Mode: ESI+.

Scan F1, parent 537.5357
282.2798 (1000) [C18H36NO+]
283.2806 (247)
281.2959 (197)
123.0422 (124)
299.3034 (104)
535.3163 (103)
300.3053 (100)
184.8904 (69)
209.0771 (66)
453.7809 (63)
Annotation: [M+H]+ of C34H68N2O2; a weak lead is N-[2-(hexadecanoylamino)ethyl]hexadecanamide, CCCCCCCCCCCCCCCC(=O)NCCNC(=O)CCCCCCCCCCCCCCC or something close to it. This scan alone may not settle the call. tR 586 s.
Structure candidates for C34H68N2O2 [M+H]+, most likely first: N-[2-(hexadecanoylamino)ethyl]hexadecanamide, CCCCCCCCCCCCCCCC(=O)NCCNC(=O)CCCCCCCCCCCCCCC (0.59); none of these (0.41)

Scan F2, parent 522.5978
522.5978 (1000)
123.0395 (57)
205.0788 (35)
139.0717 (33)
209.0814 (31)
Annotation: Best ion formula, uncertain: C36H76N+. tR 594 s.

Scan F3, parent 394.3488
394.3466 (1000) [C28H44N+ (precursor)]
134.0963 (114) [C9H12N+]
379.3167 (63)
322.2536 (31) [C23H32N+ loss of C5H12]
Annotation: Likely formula C28H43N ([M+H]+, ion C28H44N+). tR 605 s.
Structure candidates for C28H43N [M+H]+, most likely first: DODPA, CC(C)(C)CC(C)(C)c1ccc(Nc2ccc(C(C)(C)CC(C)(C)C)cc2)cc1 (0.24); CCC(C)CC(C)(C)c1ccc(Nc2ccc(C(C)(C)CC(C)(C)C)cc2)cc1 (0.07); none of these (0.69)

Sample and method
Organism or sample type: Acinonyx jubatus
Instrument: maXis
Treatment: diet change to new meat diet
Method: C18 positive ESI maXis
Material: feces
Health: healthy
Time: Pre-transition
Title: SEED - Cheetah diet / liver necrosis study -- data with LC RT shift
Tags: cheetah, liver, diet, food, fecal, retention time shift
